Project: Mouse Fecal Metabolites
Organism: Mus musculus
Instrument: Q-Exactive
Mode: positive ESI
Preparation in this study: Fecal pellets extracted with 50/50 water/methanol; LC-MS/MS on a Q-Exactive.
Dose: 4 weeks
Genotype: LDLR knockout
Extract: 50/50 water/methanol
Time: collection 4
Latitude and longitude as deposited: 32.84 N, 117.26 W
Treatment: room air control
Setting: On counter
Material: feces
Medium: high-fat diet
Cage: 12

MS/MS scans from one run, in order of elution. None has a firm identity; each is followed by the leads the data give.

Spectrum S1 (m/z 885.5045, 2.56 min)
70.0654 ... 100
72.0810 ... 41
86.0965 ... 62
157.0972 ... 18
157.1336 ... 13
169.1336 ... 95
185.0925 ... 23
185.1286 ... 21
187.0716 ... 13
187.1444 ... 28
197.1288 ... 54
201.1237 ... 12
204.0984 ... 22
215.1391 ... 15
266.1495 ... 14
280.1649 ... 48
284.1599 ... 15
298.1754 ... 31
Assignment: Low-mass fragments fit 86.0965 C5H12N+, 72.0810 C4H10N+, 70.0654 C4H8N+. Often a marker: 86.0965 (leucine or isoleucine immonium), 70.0654 (proline immonium); isomers are possible.

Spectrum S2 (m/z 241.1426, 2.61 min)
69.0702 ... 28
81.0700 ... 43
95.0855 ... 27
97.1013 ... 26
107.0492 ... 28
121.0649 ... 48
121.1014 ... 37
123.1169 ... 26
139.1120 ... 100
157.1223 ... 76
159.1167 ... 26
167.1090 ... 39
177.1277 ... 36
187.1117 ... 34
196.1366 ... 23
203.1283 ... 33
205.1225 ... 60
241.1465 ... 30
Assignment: Neutral losses: 2 H2O to 205.1225, 3 H2O to 187.1117, CH2O2 + H2O to 177.1277, C6H10O4 to 95.0855. Low-mass fragments fit 95.0855 C7H11+, 81.0700 C6H9+, 69.0702 C5H9+.

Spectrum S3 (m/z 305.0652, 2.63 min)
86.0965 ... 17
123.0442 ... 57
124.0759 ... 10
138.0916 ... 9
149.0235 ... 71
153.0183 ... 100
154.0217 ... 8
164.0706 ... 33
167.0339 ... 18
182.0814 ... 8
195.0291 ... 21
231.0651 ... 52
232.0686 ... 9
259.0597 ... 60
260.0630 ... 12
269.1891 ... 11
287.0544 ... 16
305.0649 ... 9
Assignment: Neutral losses: H2O to 287.0544, CH2O2 to 259.0597, C2H2O3 to 231.0651. Low-mass fragments fit 86.0965 C5H12N+. Often a marker: 86.0965 (leucine or isoleucine immonium); isomers are possible.
